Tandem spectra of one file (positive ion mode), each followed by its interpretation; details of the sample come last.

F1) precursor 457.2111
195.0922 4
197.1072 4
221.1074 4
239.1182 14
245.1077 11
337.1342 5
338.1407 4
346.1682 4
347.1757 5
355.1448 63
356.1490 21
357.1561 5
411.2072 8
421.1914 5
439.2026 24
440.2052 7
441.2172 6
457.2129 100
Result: Tentative composition C28H29N2O4+. Retention time: 18.0 min.
Assigned peaks: m/z 457.2129 C28H29N2O4+ (precursor) | m/z 439.2026 C28H27N2O3+ (H2O lost) | m/z 421.1914 C28H25N2O2+ (2 H2O lost) | m/z 411.2072 C27H27N2O2+ (CH2O2 lost) | m/z 355.1448 C23H19N2O2+ (C5H10O2 lost) | m/z 347.1757 C22H23N2O2+ (C6H6O2 lost) | m/z 338.1407 C20H20NO4+ (C8H9N lost) | m/z 337.1342 C23H17N2O+ (C5H12O3 lost) | m/z 245.1077 C17H13N2+ | m/z 239.1182 C15H15N2O+ | m/z 221.1074 C15H13N2+ | m/z 197.1072 C13H13N2+ | m/z 195.0922 C13H11N2+

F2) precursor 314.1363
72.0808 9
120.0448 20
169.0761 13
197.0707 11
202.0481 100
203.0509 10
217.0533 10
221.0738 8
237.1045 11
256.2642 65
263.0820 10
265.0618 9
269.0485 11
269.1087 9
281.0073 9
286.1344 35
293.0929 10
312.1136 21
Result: Fragments with one fitting formula: 72.0808 C4H10N+. Retention time: 18.0 min.

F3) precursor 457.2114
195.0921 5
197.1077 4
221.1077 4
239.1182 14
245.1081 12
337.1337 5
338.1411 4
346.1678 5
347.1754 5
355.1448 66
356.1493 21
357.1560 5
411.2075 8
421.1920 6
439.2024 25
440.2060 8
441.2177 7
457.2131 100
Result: Tentative composition C28H29N2O4+. Retention time: 18.0 min.
Assigned peaks: m/z 457.2131 C28H29N2O4+ (precursor) | m/z 439.2024 C28H27N2O3+ (H2O lost) | m/z 421.1920 C28H25N2O2+ (2 H2O lost) | m/z 411.2075 C27H27N2O2+ (CH2O2 lost) | m/z 355.1448 C23H19N2O2+ (C5H10O2 lost) | m/z 347.1754 C22H23N2O2+ (C6H6O2 lost) | m/z 338.1411 C20H20NO4+ (C8H9N lost) | m/z 337.1337 C23H17N2O+ (C5H12O3 lost) | m/z 245.1081 C17H13N2+ | m/z 239.1182 C15H15N2O+ | m/z 221.1077 C15H13N2+ | m/z 197.1077 C13H13N2+ | m/z 195.0921 C13H11N2+

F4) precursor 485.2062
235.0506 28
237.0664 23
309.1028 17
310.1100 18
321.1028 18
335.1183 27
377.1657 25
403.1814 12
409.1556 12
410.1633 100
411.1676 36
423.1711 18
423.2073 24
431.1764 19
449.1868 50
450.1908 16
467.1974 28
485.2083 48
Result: Ion C29H29N2O5+, likely [M+H]+ of C29H28N2O5; structure open. Retention time: 18.0 min.
Assigned peaks: m/z 485.2083 C29H29N2O5+ (precursor) | m/z 467.1974 C29H27N2O4+ (H2O lost) | m/z 449.1868 C29H25N2O3+ (2 H2O lost) | m/z 431.1764 C29H23N2O2+ (3 H2O lost) | m/z 423.2073 C28H27N2O2+ (CH2O3 lost) | m/z 423.1711 C27H23N2O3+ (C2H6O2 lost) | m/z 410.1633 C26H22N2O3+• | m/z 409.1556 C26H21N2O3+ (C3H8O2 lost) | m/z 403.1814 C28H23N2O+ (CH6O4 lost) | m/z 377.1657 C26H21N2O+ (C3H8O4 lost) | m/z 335.1183 C23H15N2O+ (C6H14O4 lost) | m/z 321.1028 C22H13N2O+ (C7H16O4 lost) | m/z 309.1028 C21H13N2O+ (C8H16O4 lost) | m/z 237.0664 C14H9N2O2+

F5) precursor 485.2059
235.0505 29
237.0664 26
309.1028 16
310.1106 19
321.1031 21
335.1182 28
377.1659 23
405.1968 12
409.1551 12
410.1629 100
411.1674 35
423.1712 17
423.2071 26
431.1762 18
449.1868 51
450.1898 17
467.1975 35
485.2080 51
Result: Ion C29H29N2O5+, likely [M+H]+ of C29H28N2O5; structure open. Retention time: 18.1 min.
Assigned peaks: m/z 485.2080 C29H29N2O5+ (precursor) | m/z 467.1975 C29H27N2O4+ (H2O lost) | m/z 449.1868 C29H25N2O3+ (2 H2O lost) | m/z 431.1762 C29H23N2O2+ (3 H2O lost) | m/z 423.2071 C28H27N2O2+ (CH2O3 lost) | m/z 423.1712 C27H23N2O3+ (C2H6O2 lost) | m/z 410.1629 C26H22N2O3+• | m/z 409.1551 C26H21N2O3+ (C3H8O2 lost) | m/z 405.1968 C28H25N2O+ (CH4O4 lost) | m/z 377.1659 C26H21N2O+ (C3H8O4 lost) | m/z 335.1182 C23H15N2O+ (C6H14O4 lost) | m/z 321.1031 C22H13N2O+ (C7H16O4 lost) | m/z 310.1106 C21H14N2O+• | m/z 309.1028 C21H13N2O+ (C8H16O4 lost) | m/z 237.0664 C14H9N2O2+

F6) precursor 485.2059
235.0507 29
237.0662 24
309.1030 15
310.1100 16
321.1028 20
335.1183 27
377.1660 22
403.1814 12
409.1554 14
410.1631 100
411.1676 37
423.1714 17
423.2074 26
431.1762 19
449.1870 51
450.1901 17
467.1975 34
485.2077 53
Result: Ion C29H29N2O5+, likely [M+H]+ of C29H28N2O5; structure open. Retention time: 18.1 min.
Assigned peaks: m/z 485.2077 C29H29N2O5+ (precursor) | m/z 467.1975 C29H27N2O4+ (H2O lost) | m/z 449.1870 C29H25N2O3+ (2 H2O lost) | m/z 431.1762 C29H23N2O2+ (3 H2O lost) | m/z 423.2074 C28H27N2O2+ (CH2O3 lost) | m/z 423.1714 C27H23N2O3+ (C2H6O2 lost) | m/z 410.1631 C26H22N2O3+• | m/z 409.1554 C26H21N2O3+ (C3H8O2 lost) | m/z 403.1814 C28H23N2O+ (CH6O4 lost) | m/z 377.1660 C26H21N2O+ (C3H8O4 lost) | m/z 335.1183 C23H15N2O+ (C6H14O4 lost) | m/z 321.1028 C22H13N2O+ (C7H16O4 lost) | m/z 309.1030 C21H13N2O+ (C8H16O4 lost) | m/z 237.0662 C14H9N2O2+

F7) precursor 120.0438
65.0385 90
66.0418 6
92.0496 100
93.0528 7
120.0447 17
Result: [M+H-H2O]+ of C7H7NO2; probably 2-Aminobenzoic acid, Nc1ccccc1C(=O)O or a near isomer. Retention time: 18.1 min.
Assigned peaks: m/z 120.0447 C7H6NO+ (precursor) | m/z 92.0496 C6H6N+ (CO lost) | m/z 65.0385 C5H5+ (C2HNO lost)
Possible structures for C7H7NO2 [M+H-H2O]+ (probability): 2-Aminobenzoic acid, Nc1ccccc1C(=O)O (0.47) | other (0.53)

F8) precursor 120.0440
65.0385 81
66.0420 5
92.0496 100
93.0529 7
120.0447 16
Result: [M+H-H2O]+ of C7H7NO2; probably 2-Aminobenzoic acid, Nc1ccccc1C(=O)O or a near isomer. Retention time: 18.1 min.
Assigned peaks: m/z 120.0447 C7H6NO+ (precursor) | m/z 92.0496 C6H6N+ (CO lost) | m/z 65.0385 C5H5+ (C2HNO lost)
Possible structures for C7H7NO2 [M+H-H2O]+ (probability): 2-Aminobenzoic acid, Nc1ccccc1C(=O)O (0.47) | other (0.53)

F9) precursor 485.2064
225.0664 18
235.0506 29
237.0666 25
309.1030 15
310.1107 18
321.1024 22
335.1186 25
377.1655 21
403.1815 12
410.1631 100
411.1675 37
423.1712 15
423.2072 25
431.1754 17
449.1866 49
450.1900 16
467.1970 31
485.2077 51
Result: Ion C29H29N2O5+, likely [M+H]+ of C29H28N2O5; structure open. Retention time: 18.1 min.
Assigned peaks: m/z 485.2077 C29H29N2O5+ (precursor) | m/z 467.1970 C29H27N2O4+ (H2O lost) | m/z 449.1866 C29H25N2O3+ (2 H2O lost) | m/z 431.1754 C29H23N2O2+ (3 H2O lost) | m/z 423.2072 C28H27N2O2+ (CH2O3 lost) | m/z 423.1712 C27H23N2O3+ (C2H6O2 lost) | m/z 410.1631 C26H22N2O3+• | m/z 403.1815 C28H23N2O+ (CH6O4 lost) | m/z 377.1655 C26H21N2O+ (C3H8O4 lost) | m/z 335.1186 C23H15N2O+ (C6H14O4 lost) | m/z 321.1024 C22H13N2O+ (C7H16O4 lost) | m/z 310.1107 C21H14N2O+• | m/z 309.1030 C21H13N2O+ (C8H16O4 lost) | m/z 237.0666 C14H9N2O2+ | m/z 225.0664 C13H9N2O2+

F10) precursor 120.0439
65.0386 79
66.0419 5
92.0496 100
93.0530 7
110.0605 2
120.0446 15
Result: [M+H-H2O]+ of C7H7NO2; probably 2-Aminobenzoic acid, Nc1ccccc1C(=O)O or a near isomer. Retention time: 18.2 min.
Assigned peaks: m/z 120.0446 C7H6NO+ (precursor) | m/z 92.0496 C6H6N+ (CO lost) | m/z 65.0386 C5H5+ (C2HNO lost)
Possible structures for C7H7NO2 [M+H-H2O]+ (probability): 2-Aminobenzoic acid, Nc1ccccc1C(=O)O (0.47) | other (0.53)

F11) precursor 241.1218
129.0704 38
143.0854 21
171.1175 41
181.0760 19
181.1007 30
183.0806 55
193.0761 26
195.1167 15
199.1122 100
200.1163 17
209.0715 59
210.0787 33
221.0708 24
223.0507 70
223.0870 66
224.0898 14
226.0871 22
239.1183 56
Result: Tentative composition C16H17O2+. This spectrum alone may not be enough to confirm it. Much of the strong signal is not assigned to this ion. Retention time: 18.2 min.

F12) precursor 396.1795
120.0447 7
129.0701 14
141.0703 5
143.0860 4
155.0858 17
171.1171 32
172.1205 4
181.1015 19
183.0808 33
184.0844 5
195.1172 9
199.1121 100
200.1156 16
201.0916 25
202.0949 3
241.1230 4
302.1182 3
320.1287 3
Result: Formula candidates: C15H30N3O7S+, score 0.08. Fragments with one fitting formula: 171.1171 C13H15+, 155.0858 C12H11+, 129.0701 C10H9+. Retention time: 18.2 min.

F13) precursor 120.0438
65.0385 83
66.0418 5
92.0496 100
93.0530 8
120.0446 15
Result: [M+H-H2O]+ of C7H7NO2; probably 2-Aminobenzoic acid, Nc1ccccc1C(=O)O or a near isomer. Retention time: 18.3 min.
Assigned peaks: m/z 120.0446 C7H6NO+ (precursor) | m/z 92.0496 C6H6N+ (CO lost) | m/z 65.0385 C5H5+ (C2HNO lost)
Possible structures for C7H7NO2 [M+H-H2O]+ (probability): 2-Aminobenzoic acid, Nc1ccccc1C(=O)O (0.24) | other (0.76)

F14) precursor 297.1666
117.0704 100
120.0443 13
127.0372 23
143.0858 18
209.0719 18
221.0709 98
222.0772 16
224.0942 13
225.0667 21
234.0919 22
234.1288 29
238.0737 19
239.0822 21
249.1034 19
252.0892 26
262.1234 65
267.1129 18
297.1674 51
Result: The ion is C14H26NaO5+. This ion alone may not settle the call. Much of the strong signal is not assigned to this ion. Retention time: 18.3 min.

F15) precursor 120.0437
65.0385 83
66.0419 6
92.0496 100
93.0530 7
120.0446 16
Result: [M+H-H2O]+ of C7H7NO2; probably 2-Aminobenzoic acid, Nc1ccccc1C(=O)O or a near isomer. Retention time: 18.3 min.
Assigned peaks: m/z 120.0446 C7H6NO+ (precursor) | m/z 92.0496 C6H6N+ (CO lost) | m/z 65.0385 C5H5+ (C2HNO lost)
Possible structures for C7H7NO2 [M+H-H2O]+ (probability): 2-Aminobenzoic acid, Nc1ccccc1C(=O)O (0.47) | other (0.53)

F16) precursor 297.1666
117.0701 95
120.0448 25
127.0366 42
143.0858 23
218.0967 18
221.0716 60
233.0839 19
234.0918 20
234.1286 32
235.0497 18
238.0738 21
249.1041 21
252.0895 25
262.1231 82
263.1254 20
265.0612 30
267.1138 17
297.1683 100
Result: The ion is C14H26NaO5+. This ion alone may not settle the call. Much of the strong signal is not assigned to this ion. Retention time: 18.3 min.

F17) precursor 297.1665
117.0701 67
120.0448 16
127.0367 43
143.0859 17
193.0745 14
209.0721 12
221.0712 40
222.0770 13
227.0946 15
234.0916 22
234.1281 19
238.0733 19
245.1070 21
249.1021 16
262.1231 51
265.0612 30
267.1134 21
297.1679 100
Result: The ion is C14H26NaO5+. This ion alone may not settle the call. Much of the strong signal is not assigned to this ion. Retention time: 18.4 min.

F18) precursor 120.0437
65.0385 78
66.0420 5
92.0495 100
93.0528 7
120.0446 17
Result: [M+H-H2O]+ of C7H7NO2; probably 2-Aminobenzoic acid, Nc1ccccc1C(=O)O or a near isomer. Retention time: 18.4 min.
Assigned peaks: m/z 120.0446 C7H6NO+ (precursor) | m/z 92.0495 C6H6N+ (CO lost) | m/z 65.0385 C5H5+ (C2HNO lost)
Possible structures for C7H7NO2 [M+H-H2O]+ (probability): 2-Aminobenzoic acid, Nc1ccccc1C(=O)O (0.47) | other (0.53)

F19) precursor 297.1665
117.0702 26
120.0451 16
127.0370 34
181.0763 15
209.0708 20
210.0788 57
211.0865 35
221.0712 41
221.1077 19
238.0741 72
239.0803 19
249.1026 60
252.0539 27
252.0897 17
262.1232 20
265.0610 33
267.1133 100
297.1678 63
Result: The ion is C14H26NaO5+. This ion alone may not settle the call. Much of the strong signal is not assigned to this ion. Retention time: 18.4 min.

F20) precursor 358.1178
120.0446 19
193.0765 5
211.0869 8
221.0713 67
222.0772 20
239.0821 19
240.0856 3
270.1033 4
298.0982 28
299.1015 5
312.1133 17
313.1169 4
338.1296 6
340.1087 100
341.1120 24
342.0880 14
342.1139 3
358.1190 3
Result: Ion C21H16N3O3+, likely [M+H]+ of C21H15N3O3; structure open. Retention time: 18.5 min.
Assigned peaks: m/z 358.1190 C21H16N3O3+ (precursor) | m/z 342.0880 C20H12N3O3+ (CH4 lost) | m/z 340.1087 C21H14N3O2+ (H2O lost) | m/z 312.1133 C20H14N3O+ (CH2O2 lost) | m/z 298.0982 C19H12N3O+ (C2H4O2 lost) | m/z 239.0821 C14H11N2O2+ (C7H5NO lost) | m/z 221.0713 C14H9N2O+ (C7H7NO2 lost) | m/z 211.0869 C13H11N2O+ (C8H5NO2 lost) | m/z 193.0765 C13H9N2+ (C8H7NO3 lost) | m/z 120.0446 C7H6NO+

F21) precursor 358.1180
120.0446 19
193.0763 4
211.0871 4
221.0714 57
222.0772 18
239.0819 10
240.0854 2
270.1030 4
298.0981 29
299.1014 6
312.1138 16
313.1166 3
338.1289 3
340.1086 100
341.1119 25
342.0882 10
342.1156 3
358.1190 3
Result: Ion C21H16N3O3+, likely [M+H]+ of C21H15N3O3; structure open. Retention time: 18.5 min.
Assigned peaks: m/z 358.1190 C21H16N3O3+ (precursor) | m/z 342.0882 C20H12N3O3+ (CH4 lost) | m/z 340.1086 C21H14N3O2+ (H2O lost) | m/z 312.1138 C20H14N3O+ (CH2O2 lost) | m/z 298.0981 C19H12N3O+ (C2H4O2 lost) | m/z 239.0819 C14H11N2O2+ (C7H5NO lost) | m/z 221.0714 C14H9N2O+ (C7H7NO2 lost) | m/z 120.0446 C7H6NO+

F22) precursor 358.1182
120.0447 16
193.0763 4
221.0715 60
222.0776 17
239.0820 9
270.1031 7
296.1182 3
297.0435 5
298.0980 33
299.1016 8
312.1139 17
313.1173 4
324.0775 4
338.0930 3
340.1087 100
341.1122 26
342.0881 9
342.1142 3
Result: Ion C21H16N3O3+, likely [M+H]+ of C21H15N3O3; structure open. Retention time: 18.6 min.
Assigned peaks: m/z 342.0881 C20H12N3O3+ (CH4 lost) | m/z 340.1087 C21H14N3O2+ (H2O lost) | m/z 312.1139 C20H14N3O+ (CH2O2 lost) | m/z 298.0980 C19H12N3O+ (C2H4O2 lost) | m/z 270.1031 C18H12N3+ (C3H4O3 lost) | m/z 239.0820 C14H11N2O2+ (C7H5NO lost) | m/z 221.0715 C14H9N2O+ (C7H7NO2 lost) | m/z 120.0447 C7H6NO+

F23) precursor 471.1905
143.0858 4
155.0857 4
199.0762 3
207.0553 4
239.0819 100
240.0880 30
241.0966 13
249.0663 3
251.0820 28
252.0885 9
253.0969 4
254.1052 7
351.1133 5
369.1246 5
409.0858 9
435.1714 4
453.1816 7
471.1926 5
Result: Ion C28H27N2O5+, likely [M+H]+ of C28H26N2O5; structure open. Retention time: 18.6 min.
Assigned peaks: m/z 471.1926 C28H27N2O5+ (precursor) | m/z 453.1816 C28H25N2O4+ (H2O lost) | m/z 435.1714 C28H23N2O3+ (2 H2O lost) | m/z 369.1246 C23H17N2O3+ (C5H10O2 lost) | m/z 351.1133 C23H15N2O2+ (C5H12O3 lost) | m/z 252.0885 C12H14NO5+ | m/z 251.0820 C15H11N2O2+ | m/z 241.0966 C14H13N2O2+ | m/z 239.0819 C14H11N2O2+

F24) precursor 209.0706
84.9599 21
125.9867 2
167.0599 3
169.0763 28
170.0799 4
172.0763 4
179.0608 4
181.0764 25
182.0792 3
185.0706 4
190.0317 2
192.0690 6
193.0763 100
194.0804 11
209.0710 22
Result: The ion is C13H9N2O+. Retention time: 18.6 min.

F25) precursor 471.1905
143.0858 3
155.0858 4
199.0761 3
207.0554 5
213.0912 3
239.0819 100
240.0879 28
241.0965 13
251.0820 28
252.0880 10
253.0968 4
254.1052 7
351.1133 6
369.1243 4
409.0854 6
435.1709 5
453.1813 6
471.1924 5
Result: Ion C28H27N2O5+, likely [M+H]+ of C28H26N2O5; structure open. Retention time: 18.6 min.
Assigned peaks: m/z 471.1924 C28H27N2O5+ (precursor) | m/z 453.1813 C28H25N2O4+ (H2O lost) | m/z 435.1709 C28H23N2O3+ (2 H2O lost) | m/z 369.1243 C23H17N2O3+ (C5H10O2 lost) | m/z 351.1133 C23H15N2O2+ (C5H12O3 lost) | m/z 251.0820 C15H11N2O2+ | m/z 241.0965 C14H13N2O2+ | m/z 239.0819 C14H11N2O2+ | m/z 207.0554 C13H7N2O+ | m/z 155.0858 C12H11+

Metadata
Organism: Pseudomonas aurantiaca
Mass spectrometer: maXis
Preparation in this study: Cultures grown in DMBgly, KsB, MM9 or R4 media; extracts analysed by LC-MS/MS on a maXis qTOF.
Strain: PB-St2
Dataset: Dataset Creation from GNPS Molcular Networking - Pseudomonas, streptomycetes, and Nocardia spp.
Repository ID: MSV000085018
